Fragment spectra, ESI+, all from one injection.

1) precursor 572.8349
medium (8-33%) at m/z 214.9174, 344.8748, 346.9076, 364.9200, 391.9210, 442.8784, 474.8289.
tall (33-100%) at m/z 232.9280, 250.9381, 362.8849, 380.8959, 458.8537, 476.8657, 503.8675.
Likely inorganic or metal-containing ion. (p = 0.80). RT 104 s.

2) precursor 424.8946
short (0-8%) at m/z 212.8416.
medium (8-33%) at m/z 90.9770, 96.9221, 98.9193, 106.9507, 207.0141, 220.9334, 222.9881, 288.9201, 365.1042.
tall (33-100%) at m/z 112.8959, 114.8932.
Likely inorganic or metal-containing ion. (p = 0.80). RT 111 s.

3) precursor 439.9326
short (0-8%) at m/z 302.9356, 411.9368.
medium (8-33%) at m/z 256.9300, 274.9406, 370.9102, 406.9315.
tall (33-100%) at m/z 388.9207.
Likely inorganic or metal-containing ion. (p = 0.80). RT 105 s.

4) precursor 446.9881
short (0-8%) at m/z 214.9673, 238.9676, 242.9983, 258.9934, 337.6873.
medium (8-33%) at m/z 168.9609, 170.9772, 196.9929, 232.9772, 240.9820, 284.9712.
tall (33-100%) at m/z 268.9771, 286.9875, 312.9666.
Likely inorganic or metal-containing ion. (p = 0.80). RT 132 s.

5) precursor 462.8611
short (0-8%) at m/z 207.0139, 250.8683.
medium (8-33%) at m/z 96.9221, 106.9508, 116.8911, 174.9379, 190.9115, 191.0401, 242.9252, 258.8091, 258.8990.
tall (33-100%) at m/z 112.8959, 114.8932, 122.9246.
Likely inorganic or metal-containing ion. (p = 0.80). RT 111 s.

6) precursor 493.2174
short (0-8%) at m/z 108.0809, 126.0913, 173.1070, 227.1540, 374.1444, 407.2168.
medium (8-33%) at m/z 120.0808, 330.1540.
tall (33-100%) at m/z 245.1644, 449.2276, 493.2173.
Precursor loses CO2 to 449.2276. Formula candidates: C24H33N2O9+, score 0.60. Under C24H33N2O9+: peaks explained: 449.2276 C23H33N2O7+, 407.2168 C21H31N2O6+, 374.1444 C16H24NO9+, 330.1540 C15H24NO7+, 245.1644 C15H21N2O+, 227.1540 C15H19N2+, 173.1070 C11H13N2+, 126.0913 C7H12NO+, 120.0808 C8H10N+, 108.0809 C7H10N+. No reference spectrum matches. RT 159 s.

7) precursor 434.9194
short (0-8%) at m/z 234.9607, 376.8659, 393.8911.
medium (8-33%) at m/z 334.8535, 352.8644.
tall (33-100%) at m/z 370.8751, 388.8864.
Likely inorganic or metal-containing ion. (p = 0.80). RT 109 s.

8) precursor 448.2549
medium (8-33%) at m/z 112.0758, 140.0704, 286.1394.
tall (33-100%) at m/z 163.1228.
By mass alone: 163.1228 C10H15N2+, 140.0704 C7H10NO2+, 112.0758 C6H10NO+. Formula candidates: C22H34N5O5+, score 0.40. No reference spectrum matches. RT 139 s.

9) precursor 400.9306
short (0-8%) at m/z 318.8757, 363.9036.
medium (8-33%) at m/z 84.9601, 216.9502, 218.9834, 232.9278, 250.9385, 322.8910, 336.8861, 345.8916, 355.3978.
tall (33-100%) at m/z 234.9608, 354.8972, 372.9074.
Likely inorganic or metal-containing ion. (p = 0.80). RT 108 s.

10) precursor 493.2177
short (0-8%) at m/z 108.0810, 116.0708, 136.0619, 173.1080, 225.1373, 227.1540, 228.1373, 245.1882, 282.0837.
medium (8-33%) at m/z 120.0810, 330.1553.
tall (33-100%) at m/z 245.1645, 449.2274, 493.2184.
Precursor loses CO2 to 449.2274. By mass alone: 136.0619 C5H6N5+, 120.0810 C8H10N+. Possible markers: 120.0810 (phenylalanine immonium). Formula: undetermined. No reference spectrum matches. RT 118 s.

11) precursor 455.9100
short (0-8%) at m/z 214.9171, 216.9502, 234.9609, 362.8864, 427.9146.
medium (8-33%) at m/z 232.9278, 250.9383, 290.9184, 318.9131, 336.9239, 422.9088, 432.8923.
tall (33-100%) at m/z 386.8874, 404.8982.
Likely inorganic or metal-containing ion. (p = 0.80). RT 105 s.

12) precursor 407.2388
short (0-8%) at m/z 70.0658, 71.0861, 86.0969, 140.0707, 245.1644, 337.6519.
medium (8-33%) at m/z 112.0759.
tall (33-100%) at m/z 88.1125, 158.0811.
Formula candidates: C18H35N2O8+, score 0.55. Under C18H35N2O8+: assigned ions: 245.1644 C15H21N2O+, 158.0811 C7H12NO3+, 140.0707 C7H10NO2+, 112.0759 C6H10NO+, 88.1125 C5H14N+, 86.0969 C5H12N+, 71.0861 C5H11+, 70.0658 C4H8N+. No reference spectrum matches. RT 147 s.

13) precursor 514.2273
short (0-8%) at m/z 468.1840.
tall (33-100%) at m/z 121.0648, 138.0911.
By mass alone: 138.0911 C8H12NO+, 121.0648 C8H9O+. Formula: undetermined. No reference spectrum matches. RT 137 s.

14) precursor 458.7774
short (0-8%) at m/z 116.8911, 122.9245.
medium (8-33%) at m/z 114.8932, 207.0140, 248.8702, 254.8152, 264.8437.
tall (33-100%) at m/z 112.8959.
Likely inorganic or metal-containing ion. (p = 0.80). RT 111 s.

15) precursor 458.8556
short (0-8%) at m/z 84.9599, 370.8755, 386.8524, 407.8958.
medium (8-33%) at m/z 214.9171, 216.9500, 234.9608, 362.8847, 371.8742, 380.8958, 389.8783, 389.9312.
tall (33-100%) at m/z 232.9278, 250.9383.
Likely inorganic or metal-containing ion. (p = 0.80). RT 107 s.

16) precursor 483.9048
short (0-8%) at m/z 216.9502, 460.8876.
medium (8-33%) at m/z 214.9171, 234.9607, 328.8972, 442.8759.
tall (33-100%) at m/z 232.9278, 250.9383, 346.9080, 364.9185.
Likely inorganic or metal-containing ion. (p = 0.80). RT 106 s.

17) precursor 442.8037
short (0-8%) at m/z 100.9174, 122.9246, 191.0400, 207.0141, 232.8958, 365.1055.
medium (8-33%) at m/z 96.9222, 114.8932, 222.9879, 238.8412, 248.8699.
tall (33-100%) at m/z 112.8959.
Likely inorganic or metal-containing ion. (p = 0.80). RT 111 s.

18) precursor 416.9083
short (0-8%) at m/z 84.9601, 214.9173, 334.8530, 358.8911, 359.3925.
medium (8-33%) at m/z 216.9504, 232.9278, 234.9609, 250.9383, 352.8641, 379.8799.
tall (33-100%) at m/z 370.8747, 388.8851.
Likely inorganic or metal-containing ion. (p = 0.80). RT 109 s.

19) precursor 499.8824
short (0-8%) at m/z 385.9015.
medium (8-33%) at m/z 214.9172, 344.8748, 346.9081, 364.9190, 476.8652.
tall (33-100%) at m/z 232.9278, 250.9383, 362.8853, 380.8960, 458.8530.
Likely inorganic or metal-containing ion. (p = 0.80). RT 106 s.

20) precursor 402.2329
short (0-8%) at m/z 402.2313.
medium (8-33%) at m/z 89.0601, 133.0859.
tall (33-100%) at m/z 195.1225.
Formula candidates: C16H36NO10+, score 0.72. If right, neutral C16H32O10, [M+NH4]+. Under C16H36NO10+: fragment formulas: 195.1225 C8H19O5+, 133.0859 C6H13O3+, 89.0601 C4H9O2+. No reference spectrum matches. RT 139 s.

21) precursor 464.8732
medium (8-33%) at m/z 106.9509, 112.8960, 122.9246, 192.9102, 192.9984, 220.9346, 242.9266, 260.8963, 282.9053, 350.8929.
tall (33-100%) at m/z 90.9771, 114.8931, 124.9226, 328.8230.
Likely inorganic or metal-containing ion. (p = 0.80). RT 110 s.

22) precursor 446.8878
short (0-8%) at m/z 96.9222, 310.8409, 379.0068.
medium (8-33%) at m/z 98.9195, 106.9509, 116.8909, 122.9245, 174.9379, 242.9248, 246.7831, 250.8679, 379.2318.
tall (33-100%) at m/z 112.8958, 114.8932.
Likely inorganic or metal-containing ion. (p = 0.80). RT 111 s.

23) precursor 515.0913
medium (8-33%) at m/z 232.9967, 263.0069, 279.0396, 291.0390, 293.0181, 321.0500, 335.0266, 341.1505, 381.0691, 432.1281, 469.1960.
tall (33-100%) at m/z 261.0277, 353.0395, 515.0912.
Precursor loses C6H10O5 to 353.0395. Formula candidates: C22H24N2NaO7S2+, score 0.54. If right, neutral C22H24N2O7S2, [M+Na]+. Under C22H24N2NaO7S2+: fragments: 353.0395 C16H14N2NaO2S2+, 341.1505 C19H21N2O4+, 335.0266 C15H8N2NaO6+, 321.0500 C16H14N2NaS2+, 293.0181 C14H10N2NaS2+. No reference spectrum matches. RT 120 s.

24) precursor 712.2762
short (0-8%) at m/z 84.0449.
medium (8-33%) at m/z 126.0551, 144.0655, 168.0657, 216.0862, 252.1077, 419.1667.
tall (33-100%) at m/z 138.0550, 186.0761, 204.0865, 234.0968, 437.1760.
By mass alone: 168.0657 C8H10NO3+, 144.0655 C6H10NO3+, 138.0550 C7H8NO2+, 126.0551 C6H8NO2+. Formula candidates: C28H46N3O18+, score 0.41; C40H42NO11+, score 0.11. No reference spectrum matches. RT 140 s.

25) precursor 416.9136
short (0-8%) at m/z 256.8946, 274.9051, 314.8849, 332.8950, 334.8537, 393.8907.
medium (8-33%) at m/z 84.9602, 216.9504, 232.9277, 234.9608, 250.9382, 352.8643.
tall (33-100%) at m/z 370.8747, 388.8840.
Likely inorganic or metal-containing ion. (p = 0.80). RT 108 s.

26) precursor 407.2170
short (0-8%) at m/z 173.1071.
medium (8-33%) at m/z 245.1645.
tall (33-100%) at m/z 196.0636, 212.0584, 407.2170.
Precursor loses C6H10O5 to 245.1645. Formula candidates: C21H31N2O6+, score 0.67. Under C21H31N2O6+: peaks explained: 245.1645 C15H21N2O+, 173.1071 C11H13N2+. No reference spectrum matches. RT 117 s.

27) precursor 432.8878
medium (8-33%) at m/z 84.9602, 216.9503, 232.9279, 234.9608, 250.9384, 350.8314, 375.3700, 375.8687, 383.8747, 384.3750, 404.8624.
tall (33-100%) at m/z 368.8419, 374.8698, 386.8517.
Likely inorganic or metal-containing ion. (p = 0.80). RT 108 s.

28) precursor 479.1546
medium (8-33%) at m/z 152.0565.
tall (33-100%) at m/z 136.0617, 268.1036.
Formula candidates: C16H27N6O9S+, score 0.53. If right, neutral C16H26N6O9S, [M+H]+. Under C16H27N6O9S+: fragment formulas: 152.0565 C5H6N5O+, 136.0617 C5H6N5+. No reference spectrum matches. RT 117 s.

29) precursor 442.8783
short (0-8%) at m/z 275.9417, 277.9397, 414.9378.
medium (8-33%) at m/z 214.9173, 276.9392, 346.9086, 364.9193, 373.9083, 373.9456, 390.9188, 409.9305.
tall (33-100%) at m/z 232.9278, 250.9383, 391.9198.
Likely inorganic or metal-containing ion. (p = 0.80). RT 106 s.

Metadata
Study organism: Viridiplantae
Mass spectrometer: Orbitrap Fusion
Sample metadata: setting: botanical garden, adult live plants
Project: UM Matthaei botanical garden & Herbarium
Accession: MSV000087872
